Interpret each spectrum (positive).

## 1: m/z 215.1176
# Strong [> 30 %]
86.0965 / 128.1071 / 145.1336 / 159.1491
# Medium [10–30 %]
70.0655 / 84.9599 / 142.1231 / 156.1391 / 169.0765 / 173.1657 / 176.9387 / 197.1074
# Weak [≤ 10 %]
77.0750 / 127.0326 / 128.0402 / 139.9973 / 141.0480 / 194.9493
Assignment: Neutral losses: H2O to 197.1074, C2H6O to 169.0765. By mass alone: 169.0765 C11H9N2+, 142.1231 C8H16NO+, 86.0965 C5H12N+, 70.0655 C4H8N+. Eluted at 2.2 min.

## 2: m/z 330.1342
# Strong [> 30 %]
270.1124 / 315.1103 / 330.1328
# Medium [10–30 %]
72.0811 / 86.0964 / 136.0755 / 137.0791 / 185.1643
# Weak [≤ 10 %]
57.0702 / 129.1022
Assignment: Best ion formula, uncertain: C18H20NO5+. A better scan would help confirm this. Estimated probability 0.53. Eluted at 2.4 min.

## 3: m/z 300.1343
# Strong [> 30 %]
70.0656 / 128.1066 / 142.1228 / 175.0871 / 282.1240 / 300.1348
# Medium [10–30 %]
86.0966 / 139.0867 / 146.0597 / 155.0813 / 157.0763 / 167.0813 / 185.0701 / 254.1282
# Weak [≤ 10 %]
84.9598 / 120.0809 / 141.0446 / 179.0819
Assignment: Fragments: 282.1240 C16H16N3O2+, 175.0871 C10H11N2O+, 70.0656 C4H8N+. Tentatively O=C1C2CC3(O)c4ccccc4NC3N2C(=O)C2CCCN12 or a related isomer (C16H17N3O3, [M+H]+). Likely class: Indoles and derivatives. Estimated probability 0.50. Eluted at 2.4 min.
Chance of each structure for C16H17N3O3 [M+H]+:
  O=C1C2CC3(O)c4ccccc4NC3N2C(=O)C2CCCN12, p=50%
  none of these, p=50%

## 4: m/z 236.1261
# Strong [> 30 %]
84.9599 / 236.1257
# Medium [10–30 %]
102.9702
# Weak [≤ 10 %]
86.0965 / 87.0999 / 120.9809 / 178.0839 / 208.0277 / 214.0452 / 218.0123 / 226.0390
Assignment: Best ion formula, uncertain: C11H19NNaO3+. Another ion of the same compound would help confirm this. Eluted at 2.5 min.

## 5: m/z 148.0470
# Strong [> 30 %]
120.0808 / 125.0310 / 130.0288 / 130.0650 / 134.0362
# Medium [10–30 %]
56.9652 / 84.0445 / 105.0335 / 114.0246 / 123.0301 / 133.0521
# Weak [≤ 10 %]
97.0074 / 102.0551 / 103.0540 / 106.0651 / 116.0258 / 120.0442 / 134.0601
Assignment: By mass alone: 102.0551 C4H8NO2+, 84.0445 C4H6NO+. Eluted at 2.5 min.

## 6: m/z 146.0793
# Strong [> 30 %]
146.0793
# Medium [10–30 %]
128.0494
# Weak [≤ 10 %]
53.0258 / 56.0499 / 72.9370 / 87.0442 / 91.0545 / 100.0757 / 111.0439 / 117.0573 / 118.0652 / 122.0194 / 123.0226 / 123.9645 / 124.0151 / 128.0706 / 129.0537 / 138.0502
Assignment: By mass alone: 128.0706 C6H10NO2+, 100.0757 C5H10NO+. Eluted at 2.5 min.

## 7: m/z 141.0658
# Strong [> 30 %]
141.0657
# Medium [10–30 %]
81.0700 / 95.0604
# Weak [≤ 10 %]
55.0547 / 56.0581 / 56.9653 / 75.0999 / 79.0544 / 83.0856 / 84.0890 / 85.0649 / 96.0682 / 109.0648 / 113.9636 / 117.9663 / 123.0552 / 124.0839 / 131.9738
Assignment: Assigned ions: 123.0552 C6H7N2O+, 95.0604 C5H7N2+, 85.0649 C5H9O+, 55.0547 C4H7+. Ion C6H9N2O2+, likely [M+H]+ of C6H8N2O2; structure open. Eluted at 2.6 min.

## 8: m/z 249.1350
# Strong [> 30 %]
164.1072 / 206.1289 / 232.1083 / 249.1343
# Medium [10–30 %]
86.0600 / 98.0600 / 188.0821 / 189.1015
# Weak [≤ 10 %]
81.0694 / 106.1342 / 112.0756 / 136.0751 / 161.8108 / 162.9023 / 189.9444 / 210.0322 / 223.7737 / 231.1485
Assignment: Ranked ion formulas (unconfirmed): C12H17N4O2+, score 0.91. Top candidate: [M+H]+ of C12H16N4O2. If C12H17N4O2+: peaks explained: 232.1083 C12H14N3O2+, 206.1289 C11H16N3O+, 164.1072 C10H14NO+, 86.0600 C4H8NO+. Neutral losses: NH3 to 232.1083, HNCO to 206.1289. Eluted at 2.6 min.

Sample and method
Source given for the study: environmental samples
Mass spectrometer: Q Exactive
Method: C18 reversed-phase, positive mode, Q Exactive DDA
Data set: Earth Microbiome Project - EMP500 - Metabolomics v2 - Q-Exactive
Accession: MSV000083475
